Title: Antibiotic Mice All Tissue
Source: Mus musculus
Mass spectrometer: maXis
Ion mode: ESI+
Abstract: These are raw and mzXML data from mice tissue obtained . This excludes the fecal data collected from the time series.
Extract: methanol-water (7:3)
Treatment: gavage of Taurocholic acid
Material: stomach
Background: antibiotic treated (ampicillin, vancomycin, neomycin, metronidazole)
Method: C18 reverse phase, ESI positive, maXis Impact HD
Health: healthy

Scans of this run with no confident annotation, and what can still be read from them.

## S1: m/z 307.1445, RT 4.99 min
147.0429=100 C9H7O2+
119.0495=51 C8H7O+
144.0793=40 C10H10N+
91.0556=15
117.0693=10 C9H9+
115.0574=9
143.0723=9
120.0523=9
145.0812=6
89.0341=4 C2H5N2O2+
Assignment: [M+H]+ of C19H18N2O2; best candidate, uncertain: O=C(C=Cc1ccc(O)cc1)NCCc1c[nH]c2ccccc12. Likely class: Indoles and derivatives.
Structure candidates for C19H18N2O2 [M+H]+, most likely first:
  O=C(C=Cc1ccc(O)cc1)NCCc1c[nH]c2ccccc12, p=0.54
  O=C(C=Cc1ccc(O)cc1)NCCc1cc2ccccc2[nH]1, p=0.03
  not listed, p=0.43

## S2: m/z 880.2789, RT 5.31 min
177.0533=100 C10H9O3+
169.0502=17 C8H9O4+
345.0957=16 C18H17O7+
109.0282=10 C6H5O2+
127.0373=9
178.0457=8
557.1901=8 C18H37O19+
303.0891=7
289.0965=6
141.0950=6
240.1302=5
171.1181=4
229.0661=4 C17H9O+
231.1642=4
381.1089=4 C25H17O4+
Assignment: Likely COc1cc(C=CC(=O)OCC2OC(COC(C)=O)(OC3OC(COC(C)=O)C(OC(C)=O)C(O)C3OC(C)=O)C(OC(=O)C=Cc3ccc(O)c(OC)c3)C2O)ccc1O or a close isomer (C40H46O21, [M+NH4]+). Likely class: Carboxylic acids and derivatives. This scan alone may not settle the call.
Structure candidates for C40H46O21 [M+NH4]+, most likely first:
  COc1cc(C=CC(=O)OCC2OC(COC(C)=O)(OC3OC(COC(C)=O)C(OC(C)=O)C(O)C3OC(C)=O)C(OC(=O)C=Cc3ccc(O)c(OC)c3)C2O)ccc1O, p=0.34
  COc1cc(C=CC(=O)OCC2OC(COC(C)=O)(OC3OC(COC(C)=O)C(O)C(OC(C)=O)C3OC(C)=O)C(OC(=O)C=Cc3ccc(O)c(OC)c3)C2O)ccc1O, p=0.18
  COc1cc(C=CC(=O)OCC2OC(COC(C)=O)(OC3OC(COC(C)=O)C(OC(C)=O)C(OC(C)=O)C3O)C(OC(=O)C=Cc3ccc(O)c(OC)c3)C2O)ccc1O, p=0.14
  not listed, p=0.34

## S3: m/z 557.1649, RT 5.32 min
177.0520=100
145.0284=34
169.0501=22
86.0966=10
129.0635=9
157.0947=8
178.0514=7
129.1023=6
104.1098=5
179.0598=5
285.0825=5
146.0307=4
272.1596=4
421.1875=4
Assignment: Tentative composition C28H29O12+. This scan alone may not settle the call. Much of the strong signal is not assigned to this ion.

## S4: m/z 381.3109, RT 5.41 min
163.0745=100 C10H11O2+
151.0750=85 C9H11O2+
346.2706=73
135.0799=66 C9H11O+
105.0683=33
165.0887=29
178.0878=29
177.0907=25 C11H13O2+
145.1017=25 C11H13+
147.0800=24 C10H11O+
257.1901=23
292.2207=22
187.1101=22 C13H15O+
247.2070=21 C17H27O+
275.2001=21
119.0841=21
149.0966=19 C10H13O+
149.0594=19 C9H9O2+
163.1107=19 C11H15O+
183.1153=18 C14H15+
93.0715=16
164.0728=16
Assignment: Tentative composition C22H41N2O3+.

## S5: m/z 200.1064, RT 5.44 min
109.0528=100 C6H7NO+•
106.0656=17 C7H8N+ loss of C6H6O
108.0425=17
107.0694=10
89.0357=7
80.0513=6
184.0748=6 C12H10NO+ loss of CH4
185.0830=6
168.0851=4
81.0366=4
128.0582=4
200.1028=4
166.0687=4
115.0527=4
141.0718=4
Assignment: Ion C13H14NO+, likely [M+H]+ of C13H13NO; structure open. Likely class: Benzene and substituted derivatives. This scan alone may not settle the call.

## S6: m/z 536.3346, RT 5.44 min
184.0736=100 C5H15NO4P+
518.3246=11 C26H49NO7P+ loss of H2O
185.0782=10
104.1090=9
124.9982=5
86.0972=4 C5H12N+
Assignment: Tentatively the lipid LPC 18:2;O (C26H50NO8P, [M+H]+).

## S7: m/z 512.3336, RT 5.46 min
184.0753=100 C12H10NO+
185.0779=17
104.1084=16
124.9982=12
136.0778=7
233.0680=6
187.0624=6
219.0823=6
447.1949=6
440.2585=6
235.1116=6 C17H15O+
109.1049=5
283.1448=5
86.0818=5
174.0917=5 C11H12NO+
258.1539=5
126.0391=5 C2H8NO5+
120.0798=5 C8H10N+
171.0094=5
362.2134=5
367.9047=5
253.1359=5
Assignment: Ion C24H51NO8P+, likely [M+H]+ of C24H50NO8P; structure open. Likely class: Glycerophospholipids.

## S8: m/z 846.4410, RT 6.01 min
415.2120=100 C24H31O6+
119.0852=87 C9H11+
437.1929=61 C26H29O6+
135.0805=32 C9H11O+
281.1385=27 C15H21O5+
416.2102=18 C16H34NO11+
282.1397=7
120.0904=6
147.0486=6
417.2198=6 C31H29O+
129.1050=5
129.0542=5 C6H9O3+
295.1156=4 C15H19O6+
133.0674=4
Assignment: Tentative composition C48H64NO12+. This ion alone may not settle the call.

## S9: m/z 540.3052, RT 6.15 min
481.2327=100 C23H39NaO7P+ loss of C3H9N
104.1067=68 C5H14NO+
146.9827=42
482.2353=23
335.2553=17
184.0741=14
86.0963=7 C5H12N+
105.1094=7
540.2990=7 precursor
437.2072=6 C21H35NaO6P+
336.2589=5
483.2398=4
Assignment: Ion C26H48NNaO7P+, likely [M+Na]+ of C26H48NO7P; structure open. Likely class: Glycerophospholipids.

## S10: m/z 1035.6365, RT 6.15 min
518.3248=100
519.3269=25
1035.6388=14 precursor
104.1065=8 C5H14NO+
520.3300=7
184.0739=6 C5H15NO4P+
540.3082=4
Assignment: Tentative composition C52H97N2O14P2+. Likely class: Glycerophospholipids.

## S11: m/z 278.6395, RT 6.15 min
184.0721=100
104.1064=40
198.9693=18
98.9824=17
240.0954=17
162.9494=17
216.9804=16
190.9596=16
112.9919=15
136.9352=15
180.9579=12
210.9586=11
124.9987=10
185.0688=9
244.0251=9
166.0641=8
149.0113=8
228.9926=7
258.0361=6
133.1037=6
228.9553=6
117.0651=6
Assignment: No annotation.

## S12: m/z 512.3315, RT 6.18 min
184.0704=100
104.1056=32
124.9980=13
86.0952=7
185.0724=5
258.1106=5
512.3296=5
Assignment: The ion is C24H51NO8P+. This scan alone may not settle the call.

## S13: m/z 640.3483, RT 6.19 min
337.2616=100 C20H35NO3+•
188.0873=49
337.2977=36
152.0664=23
556.2823=22 C28H45O9P+•
338.2701=21 C20H36NO3+
220.0291=19
140.0681=15
170.0765=13
122.0584=12
538.2822=10
206.0951=9
283.0078=9
189.0864=8
556.3415=8
152.0362=8
134.0595=7 C8H8NO+
557.2993=7
280.2596=6
640.3519=6 precursor
104.1062=6 C5H14NO+
557.2479=6
Assignment: Ion C29H55NO12P+, likely [M+H]+ of C29H54NO12P; structure open. Likely class: Glycerophospholipids. This scan alone may not settle the call.
Structure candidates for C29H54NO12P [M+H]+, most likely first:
  Hexosyl LPE 18:2, CCCCCC=CCC=CCCCCCCCC(=O)OC(CO)COP(=O)(O)OCCNC1OC(CO)C(O)C(O)C1O, p=0.17
  CCCCCC=CCC=CCCCCCCCC(=O)OCC(O)COP(=O)(O)OCCNCC1(O)OCC(O)C(O)C1O, p=0.13
  CCCCCC=CCC=CCCCCCCCC(=O)OC(CO)COP(=O)(O)OCCNCC1(O)OCC(O)C(O)C1O, p=0.12
  not listed, p=0.58

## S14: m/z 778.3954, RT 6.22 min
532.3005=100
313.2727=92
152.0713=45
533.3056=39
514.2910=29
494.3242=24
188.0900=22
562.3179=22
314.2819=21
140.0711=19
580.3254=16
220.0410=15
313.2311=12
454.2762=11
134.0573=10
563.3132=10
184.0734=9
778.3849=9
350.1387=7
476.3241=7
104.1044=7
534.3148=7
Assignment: Low-mass fragments fit 152.0713 C8H10NO2+, 140.0711 C7H10NO2+.

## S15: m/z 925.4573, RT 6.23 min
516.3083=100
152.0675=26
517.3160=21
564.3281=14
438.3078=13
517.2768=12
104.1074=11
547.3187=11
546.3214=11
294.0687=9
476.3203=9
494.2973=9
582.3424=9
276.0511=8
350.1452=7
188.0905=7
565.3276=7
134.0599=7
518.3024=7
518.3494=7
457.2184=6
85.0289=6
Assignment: Low-mass fragments fit 104.1074 C5H14NO+, 85.0289 C4H5O2+.

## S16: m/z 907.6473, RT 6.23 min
454.3270=100 C22H49NO6P+
452.3016=65
104.1071=64 C5H14NO+
494.3208=34
453.3171=34
455.3252=24
516.2996=18
414.3196=18 C23H44NO5+
184.0727=17 C5H15NO4P+
495.3290=12
494.2661=11
517.3098=10
481.2346=7
268.2638=7 C17H34NO+
456.3374=7
171.1124=6 C8H15N2O2+
455.2423=6
181.0300=6
337.2719=6 C21H37O3+
327.1613=6
453.2497=5
539.2261=5
Assignment: Tentative composition C44H97N2O12P2+. This scan alone may not settle the call.

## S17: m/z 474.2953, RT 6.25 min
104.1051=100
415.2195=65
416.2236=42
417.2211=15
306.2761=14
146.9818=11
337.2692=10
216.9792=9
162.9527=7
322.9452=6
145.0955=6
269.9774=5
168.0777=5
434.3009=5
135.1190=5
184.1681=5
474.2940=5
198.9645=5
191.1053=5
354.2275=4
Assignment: The ion is C22H46NNaO6P+. Much of the strong signal is not assigned to this ion.

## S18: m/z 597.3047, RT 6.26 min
337.2728=100 C21H37O3+
338.2802=20
155.0092=18 C3H8O5P+
98.9785=10
173.0208=10 C3H10O6P+
121.1017=10 C9H13+
111.0806=9 C7H11O+
135.1187=9
261.0369=7
161.1319=6 C12H17+
109.0177=5
243.0252=5 C6H12O8P+
133.0992=5
218.9735=5
157.0202=5
245.2166=5
109.0710=5
138.1353=5
337.2029=4 C19H29O5+
339.2907=4 C21H39O3+
178.1209=4
336.0821=4
Assignment: Tentatively the lipid LPI 18:2 (C27H49O12P, [M+H]+).

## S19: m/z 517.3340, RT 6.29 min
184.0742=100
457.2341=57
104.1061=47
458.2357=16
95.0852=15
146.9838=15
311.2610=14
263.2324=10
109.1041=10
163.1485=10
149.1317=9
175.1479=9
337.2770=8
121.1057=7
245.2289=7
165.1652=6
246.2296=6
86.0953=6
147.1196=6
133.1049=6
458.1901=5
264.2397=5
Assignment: Low-mass fragments fit 163.1485 C12H19+, 149.1317 C11H17+, 104.1061 C5H14NO+, 95.0852 C7H11+, 86.0953 C5H12N+. Often a marker: 104.1061 (choline); isomers are possible.

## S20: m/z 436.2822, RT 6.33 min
264.2676=100 C18H34N+
282.2800=34 C18H36NO+
265.2709=16
98.9842=10 H4O4P+
155.0129=7
362.2469=6 C18H37NO4P+ loss of C3H6O2
110.1007=6
283.2733=6
95.0877=6
184.0750=4 C12H10NO+
Assignment: Tentatively the lipid LPE O-16:2 (C21H42NO6P, [M+H]+). This scan alone may not settle the call.

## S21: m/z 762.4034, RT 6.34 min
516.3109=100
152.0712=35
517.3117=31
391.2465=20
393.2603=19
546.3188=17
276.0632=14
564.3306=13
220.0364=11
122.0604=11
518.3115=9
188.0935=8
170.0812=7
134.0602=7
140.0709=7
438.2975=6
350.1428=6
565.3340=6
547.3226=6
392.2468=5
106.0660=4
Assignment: Low-mass fragments fit 152.0712 C8H10NO2+, 140.0709 C7H10NO2+.

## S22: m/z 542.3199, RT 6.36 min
184.0730=100
146.9819=48 C2H5NaO4P+
337.2743=32 C21H37O3+
483.2493=20 C23H41NaO7P+ loss of C3H9N
338.2764=7
542.3189=6 precursor
124.9989=4
86.0962=4 C5H12N+
Assignment: Tentative composition C26H50NNaO7P+. Likely class: Glycerophospholipids.
